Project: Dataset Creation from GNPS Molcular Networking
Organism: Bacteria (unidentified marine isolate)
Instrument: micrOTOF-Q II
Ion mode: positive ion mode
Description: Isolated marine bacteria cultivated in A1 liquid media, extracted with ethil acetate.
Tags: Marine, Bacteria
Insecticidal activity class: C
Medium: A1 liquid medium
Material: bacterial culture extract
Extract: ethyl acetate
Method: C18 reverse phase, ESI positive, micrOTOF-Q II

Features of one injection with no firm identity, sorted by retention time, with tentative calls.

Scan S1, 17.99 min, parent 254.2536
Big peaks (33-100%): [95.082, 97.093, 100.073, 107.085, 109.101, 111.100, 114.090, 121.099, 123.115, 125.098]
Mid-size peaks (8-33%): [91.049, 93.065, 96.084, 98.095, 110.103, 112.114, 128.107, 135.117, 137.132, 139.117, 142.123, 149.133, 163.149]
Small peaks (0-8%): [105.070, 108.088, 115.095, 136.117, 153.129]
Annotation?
Unassigned.

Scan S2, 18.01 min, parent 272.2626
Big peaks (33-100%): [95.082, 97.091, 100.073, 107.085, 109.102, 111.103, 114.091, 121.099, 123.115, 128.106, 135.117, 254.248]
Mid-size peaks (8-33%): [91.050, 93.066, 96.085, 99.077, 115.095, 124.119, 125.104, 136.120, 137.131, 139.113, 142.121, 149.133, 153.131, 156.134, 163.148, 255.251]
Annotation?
No confident match or formula.

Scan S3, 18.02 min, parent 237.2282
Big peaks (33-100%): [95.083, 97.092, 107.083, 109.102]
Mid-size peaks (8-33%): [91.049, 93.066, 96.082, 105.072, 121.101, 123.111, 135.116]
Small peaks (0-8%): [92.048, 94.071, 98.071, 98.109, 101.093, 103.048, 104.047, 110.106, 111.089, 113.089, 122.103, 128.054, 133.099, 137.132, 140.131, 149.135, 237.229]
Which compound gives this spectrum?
Not annotated.

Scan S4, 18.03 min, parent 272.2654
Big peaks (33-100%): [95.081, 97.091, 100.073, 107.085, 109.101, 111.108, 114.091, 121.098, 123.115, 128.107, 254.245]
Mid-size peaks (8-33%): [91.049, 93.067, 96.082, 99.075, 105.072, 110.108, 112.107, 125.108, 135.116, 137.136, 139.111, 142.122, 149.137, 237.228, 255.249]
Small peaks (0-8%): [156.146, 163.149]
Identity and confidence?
Precursor loses H2O + NH3 to 237.228.

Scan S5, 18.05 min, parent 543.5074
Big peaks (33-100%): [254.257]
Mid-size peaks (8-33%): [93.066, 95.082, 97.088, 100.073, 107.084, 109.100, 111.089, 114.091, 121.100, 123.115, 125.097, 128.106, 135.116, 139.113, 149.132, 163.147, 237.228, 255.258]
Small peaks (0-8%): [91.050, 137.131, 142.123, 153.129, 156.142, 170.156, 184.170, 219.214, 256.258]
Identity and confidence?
Fragments with one fitting formula: 139.113 C9H15O+, 125.097 C8H13O+.

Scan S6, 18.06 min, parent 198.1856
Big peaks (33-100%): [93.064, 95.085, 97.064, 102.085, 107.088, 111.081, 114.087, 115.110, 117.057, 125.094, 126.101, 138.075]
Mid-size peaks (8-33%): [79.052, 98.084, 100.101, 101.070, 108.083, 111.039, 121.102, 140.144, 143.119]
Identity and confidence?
C12H24NO+; most likely C12H23NO as [M+H]+. No structure assigned. Some main peaks are unassigned, so the spectrum may be mixed.

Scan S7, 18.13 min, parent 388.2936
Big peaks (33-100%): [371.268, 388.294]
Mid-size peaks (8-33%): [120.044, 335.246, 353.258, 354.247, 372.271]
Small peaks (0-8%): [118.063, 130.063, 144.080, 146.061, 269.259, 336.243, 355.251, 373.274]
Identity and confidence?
Precursor loses NH3 to 371.268. Candidate ion formulas, none certain: C23H38N3O2+, score 0.79; C21H39N3NaO2+, score 0.16. The first would be C23H37N3O2 as [M+H]+. Assuming C23H38N3O2+: fragment formulas: 371.268 C23H35N2O2+, 353.258 C23H33N2O+, 335.246 C23H31N2+, 269.259 C16H33N2O+, 146.061 C9H8NO+, 120.044 C7H6NO+.

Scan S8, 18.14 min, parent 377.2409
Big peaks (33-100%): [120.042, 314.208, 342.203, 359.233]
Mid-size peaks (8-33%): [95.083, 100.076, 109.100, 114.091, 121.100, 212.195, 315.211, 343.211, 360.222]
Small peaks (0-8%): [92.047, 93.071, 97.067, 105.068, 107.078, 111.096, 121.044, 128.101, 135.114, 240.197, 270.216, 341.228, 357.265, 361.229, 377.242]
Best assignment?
Precursor loses H2O + NH3 to 342.203. Candidate ion formulas, none certain: C21H33N2O4+, score 0.29.

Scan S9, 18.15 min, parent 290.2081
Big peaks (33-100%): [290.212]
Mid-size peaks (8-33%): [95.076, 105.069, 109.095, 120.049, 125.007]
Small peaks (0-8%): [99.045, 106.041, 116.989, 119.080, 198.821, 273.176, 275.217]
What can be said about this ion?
Fragments with one fitting formula: 119.080 C4H11N2O2+, 99.045 C5H7O2+.

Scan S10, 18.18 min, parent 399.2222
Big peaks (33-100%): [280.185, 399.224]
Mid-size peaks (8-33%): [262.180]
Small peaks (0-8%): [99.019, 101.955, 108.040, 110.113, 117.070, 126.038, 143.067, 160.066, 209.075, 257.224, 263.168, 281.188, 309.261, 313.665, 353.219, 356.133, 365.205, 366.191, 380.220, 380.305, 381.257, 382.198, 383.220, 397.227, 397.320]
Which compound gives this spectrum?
Candidate ion formulas, none certain: C18H31N4O6+, score 0.23.

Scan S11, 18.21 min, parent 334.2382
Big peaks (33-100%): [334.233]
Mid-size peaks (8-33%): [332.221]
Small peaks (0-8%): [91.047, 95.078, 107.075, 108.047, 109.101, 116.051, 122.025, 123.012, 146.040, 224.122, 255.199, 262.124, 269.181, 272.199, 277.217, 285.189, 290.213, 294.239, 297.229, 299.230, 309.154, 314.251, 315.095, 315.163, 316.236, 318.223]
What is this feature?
Ion formula probably C20H32NO3+.

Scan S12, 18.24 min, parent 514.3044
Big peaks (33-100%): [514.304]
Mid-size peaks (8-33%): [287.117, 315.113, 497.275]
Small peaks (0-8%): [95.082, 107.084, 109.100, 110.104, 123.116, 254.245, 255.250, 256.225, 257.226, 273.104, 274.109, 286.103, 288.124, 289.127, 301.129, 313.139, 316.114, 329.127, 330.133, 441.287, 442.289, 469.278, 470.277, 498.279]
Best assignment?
Precursor loses NH3 to 497.275, CH3NO to 469.278.

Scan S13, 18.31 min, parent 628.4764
Big peaks (33-100%): [539.405 [C35H55O4+ (loss of H11NO4)], 557.415 [C35H57O5+ (loss of H9NO3)], 575.427 [C35H59O6+ (loss of 2 H2O + NH3)], 576.428]
Mid-size peaks (8-33%): [105.068 [C8H9+], 107.085 [C8H11+], 111.080 [C7H11O+], 323.215, 325.232, 361.245, 521.397 [C28H57O8+], 540.409, 555.406, 556.397, 558.421, 559.425, 573.413, 577.423, 593.439 [C35H61O7+ (loss of H2O + NH3)], 594.446]
Small peaks (0-8%): [326.232 [C18H32NO4+], 334.229, 357.179, 373.236, 374.259, 503.381, 574.420, 591.424]
Annotation?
Ion formula probably C35H66NO8+.

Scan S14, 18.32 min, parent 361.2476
Big peaks (33-100%): [344.221 [C21H30NO3+ (loss of NH3)], 361.247 [C21H33N2O3+ (precursor)]]
Mid-size peaks (8-33%): [326.209 [C21H28NO2+ (loss of H2O + NH3)], 345.223]
Small peaks (0-8%): [104.044, 118.068, 120.039, 158.059, 174.052, 327.216, 343.235 [C21H31N2O2+ (loss of H2O)], 346.213]
Best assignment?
Ion formula probably C21H33N2O3+.

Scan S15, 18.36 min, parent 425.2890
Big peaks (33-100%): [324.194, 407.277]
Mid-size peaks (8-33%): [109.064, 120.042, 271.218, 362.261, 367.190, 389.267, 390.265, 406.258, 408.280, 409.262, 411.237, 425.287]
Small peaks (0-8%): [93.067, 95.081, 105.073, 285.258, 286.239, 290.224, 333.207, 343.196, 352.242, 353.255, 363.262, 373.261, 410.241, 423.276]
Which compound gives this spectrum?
Precursor loses H2O to 407.277, 2 H2O to 389.267. Candidate ion formulas, none certain: C25H37N4O2+, score 0.17.
